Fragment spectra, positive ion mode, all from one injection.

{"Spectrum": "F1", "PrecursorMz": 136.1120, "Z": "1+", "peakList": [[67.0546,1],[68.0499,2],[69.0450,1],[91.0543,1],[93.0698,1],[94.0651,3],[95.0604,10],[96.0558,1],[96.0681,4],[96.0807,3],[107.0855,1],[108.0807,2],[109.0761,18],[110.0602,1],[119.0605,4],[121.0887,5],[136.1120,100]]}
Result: Composition C9H14N+; not identified further. tR 11.8 min.

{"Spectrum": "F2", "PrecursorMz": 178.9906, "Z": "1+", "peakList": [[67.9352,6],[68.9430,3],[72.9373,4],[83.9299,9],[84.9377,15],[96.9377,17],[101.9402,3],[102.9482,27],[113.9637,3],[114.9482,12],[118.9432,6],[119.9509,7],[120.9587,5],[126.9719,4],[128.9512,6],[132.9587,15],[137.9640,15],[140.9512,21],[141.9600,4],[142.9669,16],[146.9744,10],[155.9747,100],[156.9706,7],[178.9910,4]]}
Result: Reads as inorganic or metal-containing ion. tR 11.8 min.

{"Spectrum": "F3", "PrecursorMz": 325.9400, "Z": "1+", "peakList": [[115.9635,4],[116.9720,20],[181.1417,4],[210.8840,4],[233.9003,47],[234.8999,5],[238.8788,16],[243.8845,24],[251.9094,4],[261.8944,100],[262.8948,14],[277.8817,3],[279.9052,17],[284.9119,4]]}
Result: Reads as inorganic or metal-containing ion. tR 11.7 min.

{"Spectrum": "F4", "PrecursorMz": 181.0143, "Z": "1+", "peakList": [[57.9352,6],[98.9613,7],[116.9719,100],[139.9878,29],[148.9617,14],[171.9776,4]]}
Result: Reads as inorganic or metal-containing ion. tR 11.5 min.

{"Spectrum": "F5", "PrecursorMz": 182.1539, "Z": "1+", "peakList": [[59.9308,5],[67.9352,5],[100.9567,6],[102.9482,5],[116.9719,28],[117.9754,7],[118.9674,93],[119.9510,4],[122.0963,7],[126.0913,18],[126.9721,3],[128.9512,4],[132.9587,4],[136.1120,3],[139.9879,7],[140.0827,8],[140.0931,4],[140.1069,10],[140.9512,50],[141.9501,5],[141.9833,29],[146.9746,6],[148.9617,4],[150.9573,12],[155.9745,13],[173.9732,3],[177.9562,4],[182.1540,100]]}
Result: Reads as inorganic or metal-containing ion. This scan alone may not settle the call. tR 11.8 min.

{"Spectrum": "F6", "PrecursorMz": 171.1491, "Z": "1+", "peakList": [[55.0548,6,"C4H7+"],[72.0448,69,"C3H6NO+"],[72.9375,22],[81.9472,4],[83.0858,10,"C6H11+"],[87.0188,8],[89.0710,86,"C3H9N2O+"],[90.9478,6],[99.9477,4],[116.9717,35],[171.1491,100,"C9H19N2O+ (precursor)"]]}
Result: [M+H]+ of C9H18N2O; best candidate, uncertain: 3-Cyclohexyl-1,1-dimethylurea, CN(C)C(=O)NC1CCCCC1. tR 11.7 min.
Ranked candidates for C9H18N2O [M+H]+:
  3-Cyclohexyl-1,1-dimethylurea, CN(C)C(=O)NC1CCCCC1, p=0.58
  other, p=0.42

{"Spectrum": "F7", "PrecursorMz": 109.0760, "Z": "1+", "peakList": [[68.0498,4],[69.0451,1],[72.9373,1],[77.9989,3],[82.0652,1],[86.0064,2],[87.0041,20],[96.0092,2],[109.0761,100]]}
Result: C6H9N2+; most likely C6H8N2 as [M+H]+. No structure assigned. tR 11.8 min.

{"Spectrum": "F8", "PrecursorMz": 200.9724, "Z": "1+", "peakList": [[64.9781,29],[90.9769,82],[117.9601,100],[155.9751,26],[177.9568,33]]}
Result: Reads as inorganic or metal-containing ion. tR 11.8 min.

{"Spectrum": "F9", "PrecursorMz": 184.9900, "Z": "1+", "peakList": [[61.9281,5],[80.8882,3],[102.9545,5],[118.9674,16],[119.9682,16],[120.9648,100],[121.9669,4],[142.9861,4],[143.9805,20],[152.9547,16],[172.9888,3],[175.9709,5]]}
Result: Reads as inorganic or metal-containing ion. tR 11.7 min.

{"Spectrum": "F10", "PrecursorMz": 194.1176, "Z": "1+", "peakList": [[58.0656,18,"C3H8N+"],[68.9430,3],[107.0490,4,"C7H7O+"],[111.9682,4],[130.9665,10],[135.0440,67,"C8H7O2+"],[135.0914,5],[136.0474,3],[148.9770,16],[194.1174,100,"C11H16NO2+ (precursor)"]]}
Result: C11H16NO2+; most likely C11H15NO2 as [M+H]+. No structure assigned. This scan alone may not settle the call. tR 11.8 min.
Ranked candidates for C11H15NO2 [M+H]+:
  Butyl 4-aminobenzoate, CCCCOC(=O)c1ccc(N)cc1, p=0.29
  pentyl pyridine-4-carboxylate, CCCCCOC(=O)c1ccncc1, p=0.04
  other, p=0.67

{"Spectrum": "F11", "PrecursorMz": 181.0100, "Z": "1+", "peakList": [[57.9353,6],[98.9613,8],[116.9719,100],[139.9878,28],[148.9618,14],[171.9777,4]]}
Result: Reads as inorganic or metal-containing ion. tR 11.7 min.

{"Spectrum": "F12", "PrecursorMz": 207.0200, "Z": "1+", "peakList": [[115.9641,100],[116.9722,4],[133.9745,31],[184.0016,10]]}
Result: Reads as inorganic or metal-containing ion. This scan alone may not settle the call. tR 11.7 min.

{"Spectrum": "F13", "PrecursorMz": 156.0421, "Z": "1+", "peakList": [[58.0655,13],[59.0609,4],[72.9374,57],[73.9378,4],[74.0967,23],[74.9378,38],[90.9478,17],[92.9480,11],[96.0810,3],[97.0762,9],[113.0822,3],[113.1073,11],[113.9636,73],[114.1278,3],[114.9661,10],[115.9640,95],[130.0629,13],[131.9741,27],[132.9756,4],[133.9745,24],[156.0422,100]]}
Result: Reads as inorganic or metal-containing ion. This scan alone may not settle the call. tR 11.8 min.

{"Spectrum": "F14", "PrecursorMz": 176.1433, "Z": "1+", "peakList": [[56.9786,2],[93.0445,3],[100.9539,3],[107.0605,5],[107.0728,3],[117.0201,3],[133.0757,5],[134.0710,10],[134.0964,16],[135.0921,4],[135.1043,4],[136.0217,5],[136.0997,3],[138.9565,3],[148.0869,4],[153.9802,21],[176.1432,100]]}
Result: Composition C12H18N+; not identified further. This scan alone may not settle the call. tR 11.7 min.

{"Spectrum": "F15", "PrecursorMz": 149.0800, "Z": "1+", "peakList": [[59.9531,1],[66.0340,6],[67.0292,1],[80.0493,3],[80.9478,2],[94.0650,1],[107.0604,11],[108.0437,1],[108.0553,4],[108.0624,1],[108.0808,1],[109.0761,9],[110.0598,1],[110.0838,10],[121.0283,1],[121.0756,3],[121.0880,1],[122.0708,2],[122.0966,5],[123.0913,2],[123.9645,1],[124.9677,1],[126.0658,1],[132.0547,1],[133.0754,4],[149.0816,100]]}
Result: Unknown. tR 11.8 min.

{"Spectrum": "F16", "PrecursorMz": 165.1135, "Z": "1+", "peakList": [[66.0341,6,"C4H4N+"],[83.0605,57,"C4H7N2+"],[83.9298,4],[107.0603,59,"C6H7N2+"],[113.9636,4],[115.9640,17],[116.9719,5],[123.0915,4,"C7H11N2+"],[124.0869,42,"C6H10N3+"],[125.0708,5],[125.0820,15,"C5H9N4+"],[133.9745,4],[136.0881,3],[142.9668,47],[147.0914,5],[148.0868,100,"C8H10N3+"],[149.0707,3],[149.0820,4,"C7H9N4+"],[165.1133,93,"C8H13N4+ (precursor)"]]}
Result: Tentative composition C8H13N4+. tR 11.8 min.

{"Spectrum": "F17", "PrecursorMz": 537.5349, "Z": "1+", "peakList": [[281.2949,34,"C18H37N2+"],[282.2785,100,"C18H36NO+"],[283.2829,9],[299.3049,24,"C18H39N2O+"],[537.5309,5,"C34H69N2O2+ (precursor)"]]}
Result: [M+H]+ of C34H68N2O2; a weak lead is N-[2-(hexadecanoylamino)ethyl]hexadecanamide, CCCCCCCCCCCCCCCC(=O)NCCNC(=O)CCCCCCCCCCCCCCC or something close to it. Likely class: Fatty Acyls. tR 11.5 min.
Ranked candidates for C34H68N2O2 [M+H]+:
  N-[2-(hexadecanoylamino)ethyl]hexadecanamide, CCCCCCCCCCCCCCCC(=O)NCCNC(=O)CCCCCCCCCCCCCCC, p=0.68
  other, p=0.32

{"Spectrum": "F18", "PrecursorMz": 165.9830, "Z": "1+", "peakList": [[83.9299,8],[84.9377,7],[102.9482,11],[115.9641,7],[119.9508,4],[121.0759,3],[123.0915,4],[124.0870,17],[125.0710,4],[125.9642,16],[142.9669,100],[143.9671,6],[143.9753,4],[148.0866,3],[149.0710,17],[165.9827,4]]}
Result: Reads as inorganic or metal-containing ion. This scan alone may not settle the call. tR 11.8 min.

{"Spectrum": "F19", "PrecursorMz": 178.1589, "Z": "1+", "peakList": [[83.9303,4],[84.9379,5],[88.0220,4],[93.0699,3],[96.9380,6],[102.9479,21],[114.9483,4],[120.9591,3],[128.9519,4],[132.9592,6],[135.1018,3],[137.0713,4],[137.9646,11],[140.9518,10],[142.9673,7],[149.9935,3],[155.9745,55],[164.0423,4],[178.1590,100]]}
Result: Composition C12H20N+; not identified further. This scan alone may not settle the call. tR 11.7 min.

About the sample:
Instrument: Q Exactive
Study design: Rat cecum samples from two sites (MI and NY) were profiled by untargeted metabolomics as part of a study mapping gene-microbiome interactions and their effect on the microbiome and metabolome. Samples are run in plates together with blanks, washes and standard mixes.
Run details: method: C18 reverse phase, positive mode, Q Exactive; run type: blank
Title: CMI - SEED - Cecum Metabolomics
Tags: rat, cecum, SEED, CMI
